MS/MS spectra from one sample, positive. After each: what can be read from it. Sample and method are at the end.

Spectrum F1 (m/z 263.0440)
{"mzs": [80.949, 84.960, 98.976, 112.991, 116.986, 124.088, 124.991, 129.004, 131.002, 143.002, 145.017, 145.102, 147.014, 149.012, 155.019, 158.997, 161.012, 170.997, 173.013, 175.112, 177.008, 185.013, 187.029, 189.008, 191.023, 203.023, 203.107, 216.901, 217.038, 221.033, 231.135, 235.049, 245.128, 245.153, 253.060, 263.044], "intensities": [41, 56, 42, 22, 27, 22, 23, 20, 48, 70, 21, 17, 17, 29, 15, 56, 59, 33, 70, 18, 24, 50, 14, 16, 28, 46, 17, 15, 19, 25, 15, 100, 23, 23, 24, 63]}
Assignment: Likely metal adduct ion. (p = 0.86). Retention time: 1.4 min.

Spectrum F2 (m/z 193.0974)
{"mzs": [84.960, 97.008, 125.003, 146.060, 147.023, 165.033, 175.087, 193.097], "intensities": [5, 4, 5, 100, 4, 8, 9, 55], "ann": ["", "", "", "C9H8NO+", "", "", "C10H11N2O+", "precursor"]}
Assignment: [M+H]+ of C10H12N2O2; best candidate, uncertain: 3-[2-(hydroxyamino)ethyl]-1H-indol-5-ol, ONCCc1c[nH]c2ccc(O)cc12. (p = 0.59). Retention time: 1.4 min.
Possible structures for C10H12N2O2 [M+H]+ (probability): 59% 3-[2-(hydroxyamino)ethyl]-1H-indol-5-ol, ONCCc1c[nH]c2ccc(O)cc12; 3% O=c1cccc2n1CC1CC2CNO1 (in silico); 38% other

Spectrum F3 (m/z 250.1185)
{"mzs": [90.092, 111.044, 126.055, 128.071, 138.055, 140.071, 148.061, 208.955, 226.922, 232.083, 232.108, 233.093, 250.118], "intensities": [4, 4, 4, 2, 3, 2, 3, 4, 5, 18, 52, 2, 100], "ann": ["C4H12NO+", "C6H7O2+", "C6H8NO2+", "C6H10NO2+", "C7H8NO2+", "C7H10NO2+", "", "", "", "", "C12H14N3O2+", "C12H13N2O3+", "precursor"]}
Assignment: Best ion formula, uncertain: C12H16N3O3+. (p = 0.77). Retention time: 1.5 min.

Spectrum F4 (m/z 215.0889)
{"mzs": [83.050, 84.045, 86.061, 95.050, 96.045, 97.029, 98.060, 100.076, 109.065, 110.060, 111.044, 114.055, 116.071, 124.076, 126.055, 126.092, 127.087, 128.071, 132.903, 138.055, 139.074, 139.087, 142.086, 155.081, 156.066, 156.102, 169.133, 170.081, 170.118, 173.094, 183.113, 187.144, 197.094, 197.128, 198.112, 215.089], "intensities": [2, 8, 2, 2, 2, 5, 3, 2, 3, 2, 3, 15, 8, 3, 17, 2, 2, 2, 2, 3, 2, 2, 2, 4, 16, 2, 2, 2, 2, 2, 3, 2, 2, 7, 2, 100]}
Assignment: Best ion formula, uncertain: C8H16NaO5+. A better scan would help confirm this. Retention time: 1.5 min.

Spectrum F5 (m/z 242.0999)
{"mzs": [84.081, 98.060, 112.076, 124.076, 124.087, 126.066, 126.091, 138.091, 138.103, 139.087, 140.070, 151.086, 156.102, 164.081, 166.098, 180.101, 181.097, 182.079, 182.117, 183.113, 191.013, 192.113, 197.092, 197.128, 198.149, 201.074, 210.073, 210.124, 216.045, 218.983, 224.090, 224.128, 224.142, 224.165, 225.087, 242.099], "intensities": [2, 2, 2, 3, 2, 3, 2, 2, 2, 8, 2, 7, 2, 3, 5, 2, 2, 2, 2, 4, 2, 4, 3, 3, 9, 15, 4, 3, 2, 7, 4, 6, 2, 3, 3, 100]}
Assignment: Best ion formula, uncertain: C9H17NNaO5+. A better scan would help confirm this. Retention time: 1.5 min.

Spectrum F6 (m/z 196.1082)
{"mzs": [87.045, 136.087, 164.082, 172.953, 178.086, 196.109], "intensities": [6, 100, 45, 6, 7, 25], "ann": ["C4H7O2+", "C7H10N3+", "C8H10N3O+", "", "", "precursor"]}
Assignment: Likely formula C9H13N3O2 ([M+H]+, ion C9H14N3O2+). (p = 0.77). Retention time: 1.5 min.
Possible structures for C9H13N3O2 [M+H]+ (probability): 10% N-(4,6-dimethylpyrimidin-2-yl)-2-methoxyacetamide, COCC(=O)Nc1nc(C)cc(C)n1; 90% other

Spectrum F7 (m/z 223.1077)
{"mzs": [93.070, 97.065, 107.085, 121.101, 124.039, 127.034, 135.080, 145.101, 149.096, 150.055, 151.034, 151.086, 159.116, 161.107, 163.075, 163.086, 163.111, 164.070, 171.023, 176.070, 177.103, 177.127, 178.085, 178.971, 179.029, 179.081, 179.118, 187.086, 189.033, 191.081, 195.076, 199.996, 205.059, 205.097, 205.120, 223.107], "intensities": [4, 3, 4, 4, 3, 4, 4, 3, 3, 5, 4, 3, 3, 20, 3, 3, 4, 6, 5, 5, 11, 3, 5, 10, 3, 3, 5, 4, 3, 3, 3, 3, 6, 48, 3, 100], "ann": ["C7H9+", "C6H9O+", "C8H11+", "", "C6H6NO2+", "", "", "", "", "C8H8NO2+", "", "C8H11N2O+", "", "", "C10H11O2+", "C9H11N2O+", "", "", "", "C10H10NO2+", "C10H13N2O+", "", "", "", "", "", "C10H15N2O+", "C11H11N2O+", "", "C10H11N2O2+", "C9H11N2O3+", "", "", "C11H13N2O2+", "", "precursor"]}
Assignment: Likely formula C11H14N2O3 ([M+H]+, ion C11H15N2O3+). (p = 0.76). Retention time: 1.5 min.

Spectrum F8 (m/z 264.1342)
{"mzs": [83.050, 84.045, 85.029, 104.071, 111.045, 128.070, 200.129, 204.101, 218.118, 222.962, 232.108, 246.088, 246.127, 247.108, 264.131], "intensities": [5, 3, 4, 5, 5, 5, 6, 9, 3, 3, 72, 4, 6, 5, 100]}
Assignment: Ranked ion formulas (unconfirmed): C13H18N3O3+ (score 0.90, explains 53%). If right, neutral C13H17N3O3, [M+H]+. Under C13H18N3O3+: fragments: 247.108 C13H15N2O3+, 232.108 C12H14N3O2+, 128.070 C6H10NO2+, 111.045 C6H7O2+, 104.071 C4H10NO2+, 85.029 C4H5O2+, 84.045 C4H6NO+, 83.050 C5H7O+. Precursor loses CH4O to 232.108. Retention time: 1.6 min.

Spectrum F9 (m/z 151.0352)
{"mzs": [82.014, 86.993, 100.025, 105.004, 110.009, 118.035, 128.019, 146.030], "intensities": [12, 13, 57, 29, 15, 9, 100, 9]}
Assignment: Reads as magnesium adduct ion (MgC5H7N2O2+). (p = 0.79). Retention time: 1.6 min.

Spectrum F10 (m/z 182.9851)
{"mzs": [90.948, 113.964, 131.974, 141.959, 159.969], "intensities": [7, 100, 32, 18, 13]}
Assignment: Reads as iron adduct ion (FeC5H7N2O2+). A better scan would help confirm this. (p = 0.84). Retention time: 1.7 min.

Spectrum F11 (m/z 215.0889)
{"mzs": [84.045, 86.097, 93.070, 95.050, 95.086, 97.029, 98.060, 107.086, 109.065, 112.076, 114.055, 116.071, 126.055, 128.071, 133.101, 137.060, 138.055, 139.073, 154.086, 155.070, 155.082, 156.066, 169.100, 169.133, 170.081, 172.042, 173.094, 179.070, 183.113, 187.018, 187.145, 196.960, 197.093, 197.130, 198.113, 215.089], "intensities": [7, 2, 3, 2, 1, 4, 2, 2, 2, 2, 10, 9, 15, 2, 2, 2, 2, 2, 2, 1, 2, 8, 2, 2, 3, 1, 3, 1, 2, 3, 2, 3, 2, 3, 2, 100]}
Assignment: Small ions: 170.081 C8H12NO3+, 156.066 C7H10NO3+, 155.082 C7H11N2O2+, 138.055 C7H8NO2+, 112.076 C6H10NO+, 98.060 C5H8NO+. Retention time: 1.7 min.

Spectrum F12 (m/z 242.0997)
{"mzs": [82.065, 84.056, 84.081, 86.097, 95.049, 98.060, 110.060, 112.076, 114.055, 124.075, 125.071, 126.066, 128.070, 138.092, 139.075, 139.086, 156.101, 164.069, 172.951, 182.079, 182.116, 183.113, 197.091, 197.128, 201.033, 201.073, 210.073, 210.123, 218.983, 224.090, 224.126, 224.139, 224.163, 225.086, 225.123, 242.099], "intensities": [3, 4, 4, 4, 5, 4, 4, 3, 3, 6, 3, 4, 5, 3, 4, 8, 4, 4, 4, 4, 4, 4, 6, 5, 5, 14, 4, 7, 10, 6, 5, 9, 8, 3, 3, 100], "ann": ["C5H8N+", "", "C5H10N+", "C5H12N+", "C6H7O+", "C5H8NO+", "C6H8NO+", "C6H10NO+", "C5H8NO2+", "C7H10NO+", "", "", "C6H10NO2+", "C8H12NO+", "C8H11O2+", "", "C8H14NO2+", "", "", "C7H13NNaO3+", "", "", "", "", "", "C7H14NaO5+", "C8H13NNaO4+", "", "", "C9H15NNaO4+", "", "", "", "", "", "precursor"]}
Assignment: Best ion formula, uncertain: C9H17NNaO5+. This ion alone may not settle the call. (p = 0.75). Retention time: 1.7 min.

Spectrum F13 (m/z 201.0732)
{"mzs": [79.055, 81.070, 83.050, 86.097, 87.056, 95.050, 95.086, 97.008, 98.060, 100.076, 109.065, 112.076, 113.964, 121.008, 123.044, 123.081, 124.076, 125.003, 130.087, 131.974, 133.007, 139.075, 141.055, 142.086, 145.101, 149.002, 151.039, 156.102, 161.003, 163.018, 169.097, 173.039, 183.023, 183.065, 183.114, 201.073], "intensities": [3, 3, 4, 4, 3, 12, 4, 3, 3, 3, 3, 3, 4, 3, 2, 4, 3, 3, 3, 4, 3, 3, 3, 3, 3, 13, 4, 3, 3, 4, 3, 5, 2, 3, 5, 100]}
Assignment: Small ions: 124.076 C7H10NO+, 98.060 C5H8NO+. Retention time: 1.7 min.

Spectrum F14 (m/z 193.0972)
{"mzs": [101.024, 139.018, 146.060, 175.034, 175.087, 193.097], "intensities": [4, 4, 100, 5, 12, 82], "ann": ["", "", "C9H8NO+", "", "C10H11N2O+", "precursor"]}
Assignment: [M+H]+ of C10H12N2O2; best candidate, uncertain: 3-[2-(hydroxyamino)ethyl]-1H-indol-5-ol, ONCCc1c[nH]c2ccc(O)cc12. (p = 0.59). Retention time: 1.7 min.
Possible structures for C10H12N2O2 [M+H]+ (probability): 59% 3-[2-(hydroxyamino)ethyl]-1H-indol-5-ol, ONCCc1c[nH]c2ccc(O)cc12; 3% O=c1cccc2n1CC1CC2CNO1 (in silico); 38% other

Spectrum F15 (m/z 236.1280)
{"mzs": [83.049, 84.045, 84.960, 88.076, 95.049, 111.044, 113.060, 116.070, 120.081, 126.055, 127.075, 136.062, 138.055, 140.070, 146.060, 154.085, 162.091, 168.065, 174.126, 176.069, 176.106, 178.087, 186.113, 190.097, 191.081, 192.102, 194.973, 200.081, 212.941, 212.964, 218.096, 218.117, 218.137, 219.077, 230.955, 236.127], "intensities": [2, 2, 6, 2, 2, 3, 2, 3, 2, 4, 2, 2, 2, 5, 3, 2, 2, 3, 2, 2, 2, 2, 2, 3, 3, 2, 3, 2, 9, 2, 2, 8, 2, 2, 6, 100], "ann": ["C5H7O+", "C4H6NO+", "", "C4H10NO+", "C6H7O+", "C6H7O2+", "C6H9O2+", "C5H10NO2+", "C8H10N+", "C6H8NO2+", "C7H11O2+", "", "C7H8NO2+", "C7H10NO2+", "C9H8NO+", "C8H12NO2+", "C10H12NO+", "C8H10NO3+", "", "", "C11H14NO+", "C10H12NO2+", "C9H16NO3+", "", "", "C11H14NO2+", "", "", "", "", "", "C13H16NO2+", "", "", "", "precursor"]}
Assignment: Best ion formula, uncertain: C13H18NO3+. (p = 0.65). Retention time: 1.7 min.

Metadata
Source given for the study: environmental samples
MS platform: Q Exactive
Study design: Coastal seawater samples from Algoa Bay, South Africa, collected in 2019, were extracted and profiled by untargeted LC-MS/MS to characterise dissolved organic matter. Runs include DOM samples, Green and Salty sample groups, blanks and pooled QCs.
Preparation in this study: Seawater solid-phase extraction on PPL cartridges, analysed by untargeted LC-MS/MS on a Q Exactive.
Extract: PPL solid-phase extraction
Material: coastal sea water DOM
Data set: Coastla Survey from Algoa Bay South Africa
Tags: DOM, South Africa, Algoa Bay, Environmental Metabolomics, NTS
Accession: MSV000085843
